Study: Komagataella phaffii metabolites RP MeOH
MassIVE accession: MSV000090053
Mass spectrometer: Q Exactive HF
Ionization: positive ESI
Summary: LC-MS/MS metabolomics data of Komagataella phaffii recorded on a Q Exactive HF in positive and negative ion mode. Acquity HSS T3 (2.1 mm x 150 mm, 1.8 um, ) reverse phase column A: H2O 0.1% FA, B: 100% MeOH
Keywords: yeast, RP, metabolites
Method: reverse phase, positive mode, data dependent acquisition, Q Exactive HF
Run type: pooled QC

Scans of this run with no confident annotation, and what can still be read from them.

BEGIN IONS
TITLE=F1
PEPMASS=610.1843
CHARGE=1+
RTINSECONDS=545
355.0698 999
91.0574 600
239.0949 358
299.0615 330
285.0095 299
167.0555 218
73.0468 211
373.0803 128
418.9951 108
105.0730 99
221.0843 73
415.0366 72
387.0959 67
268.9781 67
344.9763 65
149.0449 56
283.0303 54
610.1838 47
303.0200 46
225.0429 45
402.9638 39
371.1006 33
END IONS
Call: Reads as siloxane background ion. (p = 0.95)

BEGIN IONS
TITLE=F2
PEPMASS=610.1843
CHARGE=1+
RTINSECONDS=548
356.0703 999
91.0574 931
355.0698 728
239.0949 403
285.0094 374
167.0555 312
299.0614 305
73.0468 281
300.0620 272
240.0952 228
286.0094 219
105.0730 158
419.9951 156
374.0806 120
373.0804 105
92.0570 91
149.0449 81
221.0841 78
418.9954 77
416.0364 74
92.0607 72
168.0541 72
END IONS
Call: Reads as siloxane background ion. (p = 0.95)

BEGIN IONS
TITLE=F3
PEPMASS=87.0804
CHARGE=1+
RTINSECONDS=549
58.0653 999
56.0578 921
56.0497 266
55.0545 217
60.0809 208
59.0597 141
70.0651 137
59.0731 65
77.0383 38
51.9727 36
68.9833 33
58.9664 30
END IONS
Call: Neutral losses: CH4O to 55.0545. By mass alone: 58.0653 C3H8N+, 56.0497 C3H6N+, 55.0545 C4H7+.

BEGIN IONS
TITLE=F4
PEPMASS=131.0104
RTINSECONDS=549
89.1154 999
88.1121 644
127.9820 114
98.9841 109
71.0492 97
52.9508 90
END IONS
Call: Neutral losses: CH4O to 98.9841.

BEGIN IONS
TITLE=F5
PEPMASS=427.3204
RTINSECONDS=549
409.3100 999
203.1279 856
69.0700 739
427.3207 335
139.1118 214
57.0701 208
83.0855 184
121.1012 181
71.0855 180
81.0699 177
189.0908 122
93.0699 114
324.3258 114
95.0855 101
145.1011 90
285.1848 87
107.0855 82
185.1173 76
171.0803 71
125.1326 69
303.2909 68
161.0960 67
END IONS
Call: Ion C28H43O3+, likely [M+H]+ of C28H42O3; structure open. This scan alone may not settle the call. (p = 0.76).
Candidates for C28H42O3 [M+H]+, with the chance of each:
- 5,8-Epidioxyergosta-6,9(11),22-trien-3-ol, CC(C)C(C)C=CC(C)C1CCC2C34C=CC5(CC(O)CCC5(C)C3=CCC12C)OO4: 0.06
- CC(C)C(C)C=CC(C)C1CCC2C3C(=O)C4OC45CC(O)CCC5(C)C3=CCC12C: 0.05
- not listed: 0.89
Peaks:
- m/z 57.0701 C4H9+
- m/z 69.0700 C5H9+
- m/z 71.0855 C5H11+
- m/z 81.0699 C6H9+
- m/z 83.0855 C6H11+
- m/z 93.0699 C7H9+
- m/z 95.0855 C7H11+
- m/z 107.0855 C8H11+
- m/z 121.1012 C9H13+
- m/z 125.1326 C9H17+
- m/z 139.1118 C9H15O+
- m/z 145.1011 C11H13+
- m/z 161.0960 C11H13O+
- m/z 171.0803 C12H11O+
- m/z 185.1173 C10H17O3+
- m/z 189.0908 C12H13O2+
- m/z 285.1848 C19H25O2+
- m/z 409.3100 C28H41O2+
- m/z 427.3207 precursor

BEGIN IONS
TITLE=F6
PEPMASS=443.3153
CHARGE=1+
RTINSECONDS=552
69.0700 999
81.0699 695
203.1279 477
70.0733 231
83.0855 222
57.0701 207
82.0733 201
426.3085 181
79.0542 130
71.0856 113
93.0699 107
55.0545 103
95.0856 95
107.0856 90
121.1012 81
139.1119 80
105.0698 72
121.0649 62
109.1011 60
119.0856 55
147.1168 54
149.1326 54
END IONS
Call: Best ion formula, uncertain: C28H43O4+. (p = 0.53).
Peaks:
- m/z 55.0545 C4H7+
- m/z 57.0701 C4H9+
- m/z 69.0700 C5H9+
- m/z 71.0856 C5H11+
- m/z 79.0542 C6H7+
- m/z 81.0699 C6H9+
- m/z 83.0855 C6H11+
- m/z 93.0699 C7H9+
- m/z 95.0856 C7H11+
- m/z 105.0698 C8H9+
- m/z 107.0856 C8H11+
- m/z 109.1011 C8H13+
- m/z 119.0856 C9H11+
- m/z 121.0649 C8H9O+
- m/z 121.1012 C9H13+
- m/z 139.1119 C9H15O+
- m/z 147.1168 C11H15+
- m/z 149.1326 C11H17+
- m/z 203.1279 C10H19O4+

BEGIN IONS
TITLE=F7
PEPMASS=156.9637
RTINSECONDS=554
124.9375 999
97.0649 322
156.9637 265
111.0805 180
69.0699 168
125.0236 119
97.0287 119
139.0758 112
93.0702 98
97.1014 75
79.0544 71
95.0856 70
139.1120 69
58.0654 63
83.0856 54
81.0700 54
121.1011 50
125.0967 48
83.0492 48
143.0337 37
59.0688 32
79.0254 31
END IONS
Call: Neutral losses: CH4O to 124.9375.

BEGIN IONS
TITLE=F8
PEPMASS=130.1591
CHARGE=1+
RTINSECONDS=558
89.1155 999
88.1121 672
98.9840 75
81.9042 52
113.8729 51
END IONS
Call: Composition C8H20N+; not identified further. Much of the strong signal is not assigned to this ion.

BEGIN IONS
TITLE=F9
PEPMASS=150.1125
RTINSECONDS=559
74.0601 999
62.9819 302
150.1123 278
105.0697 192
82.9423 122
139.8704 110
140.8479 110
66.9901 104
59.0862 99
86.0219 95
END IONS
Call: Ion C6H16NO3+, likely [M+H]+ of C6H15NO3; structure open. (p = 0.82).
Peaks:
- m/z 59.0862 C4H11+
- m/z 74.0601 C3H8NO+
- m/z 150.1123 precursor

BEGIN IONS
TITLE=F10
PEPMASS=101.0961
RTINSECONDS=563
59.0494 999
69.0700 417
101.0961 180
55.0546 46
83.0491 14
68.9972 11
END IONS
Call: Ion C6H13O+, likely [M+H]+ of C6H12O; structure open. (p = 0.86).
Candidates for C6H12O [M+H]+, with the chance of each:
- Methyl isobutyl ketone, CC(=O)CC(C)C: 0.30
- 1-methoxypent-1-ene, CCCC=COC: 0.21
- 1-methoxy-3-methylbut-1-ene, COC=CC(C)C: 0.07
- not listed: 0.42
Peaks:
- m/z 55.0546 C4H7+
- m/z 59.0494 C3H7O+
- m/z 69.0700 C5H9+
- m/z 101.0961 precursor

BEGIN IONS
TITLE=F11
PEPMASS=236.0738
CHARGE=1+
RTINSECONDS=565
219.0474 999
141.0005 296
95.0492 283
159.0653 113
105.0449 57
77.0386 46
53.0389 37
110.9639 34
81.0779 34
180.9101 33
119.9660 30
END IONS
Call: [M+NH4]+ of C12H10O2S, probably Diphenylsulfone, O=S(=O)(c1ccccc1)c1ccccc1. (p = 0.73).
Candidates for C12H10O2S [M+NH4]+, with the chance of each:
- Diphenylsulfone, O=S(=O)(c1ccccc1)c1ccccc1: 0.73
- not listed: 0.27
Peaks:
- m/z 77.0386 C6H5+ phenyl
- m/z 95.0492 C6H7O+
- m/z 141.0005 C6H5O2S+ (*S(=O)(=O)c1ccccc1)
- m/z 219.0474 C12H11O2S+

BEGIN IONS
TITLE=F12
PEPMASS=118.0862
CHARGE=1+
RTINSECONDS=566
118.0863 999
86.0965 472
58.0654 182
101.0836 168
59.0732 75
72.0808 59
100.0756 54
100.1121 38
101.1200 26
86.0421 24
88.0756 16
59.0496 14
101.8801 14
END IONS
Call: Composition C5H12NO2+; not identified further. (p = 1.00).
Peaks:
- m/z 58.0654 C3H8N+
- m/z 72.0808 C4H10N+
- m/z 100.0756 C5H10NO+
- m/z 118.0863 precursor

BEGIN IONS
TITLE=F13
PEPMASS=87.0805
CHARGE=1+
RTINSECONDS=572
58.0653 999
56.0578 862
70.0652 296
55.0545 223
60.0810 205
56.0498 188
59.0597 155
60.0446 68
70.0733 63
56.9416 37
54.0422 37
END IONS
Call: Neutral losses: CH4O to 55.0545. By mass alone: 58.0653 C3H8N+, 56.0498 C3H6N+, 55.0545 C4H7+.

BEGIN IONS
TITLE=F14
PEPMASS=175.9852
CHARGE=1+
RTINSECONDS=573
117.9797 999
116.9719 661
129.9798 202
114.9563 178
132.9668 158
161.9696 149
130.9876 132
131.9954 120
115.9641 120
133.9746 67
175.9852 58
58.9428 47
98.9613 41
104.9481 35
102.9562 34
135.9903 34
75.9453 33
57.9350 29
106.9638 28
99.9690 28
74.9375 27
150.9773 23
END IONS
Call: Reads as inorganic or metal-containing ion. (p = 0.80)

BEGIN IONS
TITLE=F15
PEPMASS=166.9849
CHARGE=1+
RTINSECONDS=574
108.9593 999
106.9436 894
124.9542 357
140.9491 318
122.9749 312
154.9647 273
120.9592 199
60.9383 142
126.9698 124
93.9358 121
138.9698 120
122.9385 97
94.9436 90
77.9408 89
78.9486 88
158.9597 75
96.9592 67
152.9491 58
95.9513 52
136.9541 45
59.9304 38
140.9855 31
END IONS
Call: Reads as inorganic or metal-containing ion. (p = 0.80)

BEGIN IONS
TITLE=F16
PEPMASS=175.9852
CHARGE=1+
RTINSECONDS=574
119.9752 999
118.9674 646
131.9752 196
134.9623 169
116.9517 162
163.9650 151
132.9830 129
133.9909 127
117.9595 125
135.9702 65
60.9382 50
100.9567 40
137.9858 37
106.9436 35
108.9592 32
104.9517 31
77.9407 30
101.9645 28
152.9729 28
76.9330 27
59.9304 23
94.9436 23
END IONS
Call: Reads as inorganic or metal-containing ion. (p = 0.80)

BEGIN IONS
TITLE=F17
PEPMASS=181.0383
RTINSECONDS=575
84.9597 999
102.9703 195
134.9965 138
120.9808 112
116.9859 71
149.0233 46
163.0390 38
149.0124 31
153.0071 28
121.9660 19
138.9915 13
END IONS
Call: Reads as inorganic or metal-containing ion. (p = 0.80)

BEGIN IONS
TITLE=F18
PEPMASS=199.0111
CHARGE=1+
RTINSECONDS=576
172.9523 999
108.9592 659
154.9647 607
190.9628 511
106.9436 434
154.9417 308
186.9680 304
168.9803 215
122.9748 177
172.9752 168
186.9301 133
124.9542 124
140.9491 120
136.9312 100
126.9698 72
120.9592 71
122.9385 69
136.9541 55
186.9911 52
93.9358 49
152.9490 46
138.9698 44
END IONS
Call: Reads as inorganic or metal-containing ion. (p = 0.65)

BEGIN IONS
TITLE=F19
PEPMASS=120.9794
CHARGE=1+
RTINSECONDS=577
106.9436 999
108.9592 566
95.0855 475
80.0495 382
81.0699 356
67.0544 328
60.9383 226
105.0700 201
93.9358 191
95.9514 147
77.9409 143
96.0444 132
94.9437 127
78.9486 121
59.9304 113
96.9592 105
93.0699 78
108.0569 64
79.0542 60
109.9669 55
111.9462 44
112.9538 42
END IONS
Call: Reads as inorganic or metal-containing ion. This scan alone may not settle the call. (p = 0.78)

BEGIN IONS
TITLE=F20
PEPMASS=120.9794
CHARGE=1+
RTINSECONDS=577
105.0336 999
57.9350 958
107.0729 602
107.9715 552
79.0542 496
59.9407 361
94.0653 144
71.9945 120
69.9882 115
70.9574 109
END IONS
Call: Reads as inorganic or metal-containing ion. This scan alone may not settle the call. (p = 0.78)

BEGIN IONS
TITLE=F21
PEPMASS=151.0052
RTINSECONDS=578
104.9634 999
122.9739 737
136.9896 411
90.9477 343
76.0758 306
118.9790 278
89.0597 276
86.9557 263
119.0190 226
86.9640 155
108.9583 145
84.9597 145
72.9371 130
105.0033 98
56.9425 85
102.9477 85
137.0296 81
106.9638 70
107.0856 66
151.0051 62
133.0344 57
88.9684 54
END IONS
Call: Reads as inorganic or metal-containing ion. (p = 0.80)

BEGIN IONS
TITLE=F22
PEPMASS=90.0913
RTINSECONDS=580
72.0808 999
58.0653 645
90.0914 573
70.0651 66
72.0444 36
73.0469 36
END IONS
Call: Tentatively Dimethylethanolamine, CN(C)CCO (C4H11NO, [M+H]+). (p = 0.51).
Candidates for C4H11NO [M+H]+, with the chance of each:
- Dimethylethanolamine, CN(C)CCO: 0.51
- 2-(ethylamino)ethanol, CCNCCO: 0.05
- N-methylpropan-1-amine oxide, CCC[NH+](C)[O-]: 0.03
- not listed: 0.41
Peaks:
- m/z 58.0653 C3H8N+
- m/z 72.0808 C4H10N+
- m/z 90.0914 precursor
